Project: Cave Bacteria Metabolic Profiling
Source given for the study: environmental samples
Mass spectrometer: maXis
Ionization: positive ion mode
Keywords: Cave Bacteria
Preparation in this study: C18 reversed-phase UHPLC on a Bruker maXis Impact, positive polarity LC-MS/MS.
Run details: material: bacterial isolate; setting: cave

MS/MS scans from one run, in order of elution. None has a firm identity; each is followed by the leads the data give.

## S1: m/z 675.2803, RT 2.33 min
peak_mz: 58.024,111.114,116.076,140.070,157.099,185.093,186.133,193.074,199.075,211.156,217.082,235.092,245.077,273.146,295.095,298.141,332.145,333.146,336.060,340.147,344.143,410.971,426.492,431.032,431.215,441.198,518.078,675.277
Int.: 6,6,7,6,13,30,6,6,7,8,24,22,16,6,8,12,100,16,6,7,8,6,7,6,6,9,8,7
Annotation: Ion C27H43N6O14+, likely [M+H]+ of C27H42N6O14; structure open. Class: Polypeptides. This scan alone may not settle the call.

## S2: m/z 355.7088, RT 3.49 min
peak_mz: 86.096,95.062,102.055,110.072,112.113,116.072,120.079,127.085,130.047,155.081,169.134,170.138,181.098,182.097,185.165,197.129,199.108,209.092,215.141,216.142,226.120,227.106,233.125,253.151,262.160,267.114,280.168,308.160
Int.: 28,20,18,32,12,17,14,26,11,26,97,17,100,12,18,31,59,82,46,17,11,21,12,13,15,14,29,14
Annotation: Fragments with one fitting formula: 116.072 C5H10NO2+, 112.113 C7H14N+, 102.055 C4H8NO2+, 95.062 C5H7N2+, 86.096 C5H12N+. Possible markers: 86.096 (leucine or isoleucine immonium). Formula: undetermined. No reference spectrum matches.

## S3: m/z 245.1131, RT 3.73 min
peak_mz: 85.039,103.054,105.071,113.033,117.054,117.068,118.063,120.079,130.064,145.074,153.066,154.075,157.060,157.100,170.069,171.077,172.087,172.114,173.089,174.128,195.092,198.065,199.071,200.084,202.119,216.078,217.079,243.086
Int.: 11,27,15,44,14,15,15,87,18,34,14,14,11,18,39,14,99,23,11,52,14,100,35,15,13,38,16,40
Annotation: Fragments with one fitting formula: 117.054 C5H9O3+, 113.033 C4H5N2O2+, 85.039 C3H5N2O+. Formula: undetermined. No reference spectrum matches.

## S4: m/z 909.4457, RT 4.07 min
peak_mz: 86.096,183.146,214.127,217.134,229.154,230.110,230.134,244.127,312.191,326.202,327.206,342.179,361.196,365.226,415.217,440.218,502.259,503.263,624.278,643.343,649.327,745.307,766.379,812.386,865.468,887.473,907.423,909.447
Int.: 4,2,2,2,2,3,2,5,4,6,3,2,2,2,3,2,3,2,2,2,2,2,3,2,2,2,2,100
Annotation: Tentative composition C46H62N8NaO10+. This ion alone may not settle the call.

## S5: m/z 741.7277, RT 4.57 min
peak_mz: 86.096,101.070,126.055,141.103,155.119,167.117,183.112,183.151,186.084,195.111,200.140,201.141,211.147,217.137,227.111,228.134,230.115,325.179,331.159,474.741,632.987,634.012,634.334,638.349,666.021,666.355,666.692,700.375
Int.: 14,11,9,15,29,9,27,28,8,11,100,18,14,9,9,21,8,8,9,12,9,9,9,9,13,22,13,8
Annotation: Mass differences fit C2H5NO2 to 666.692. Fragments with one fitting formula: 101.070 C4H9N2O+, 86.096 C5H12N+. Formula: undetermined. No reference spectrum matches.

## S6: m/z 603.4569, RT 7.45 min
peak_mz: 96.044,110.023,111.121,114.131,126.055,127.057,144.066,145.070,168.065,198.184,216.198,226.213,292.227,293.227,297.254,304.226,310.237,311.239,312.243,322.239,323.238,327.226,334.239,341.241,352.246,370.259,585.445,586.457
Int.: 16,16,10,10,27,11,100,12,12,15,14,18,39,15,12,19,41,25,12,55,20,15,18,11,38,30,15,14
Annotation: Mass differences fit H2O to 585.445. Formula candidates: C32H63N2O8+ (score 0.33, explains 96%). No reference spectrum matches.
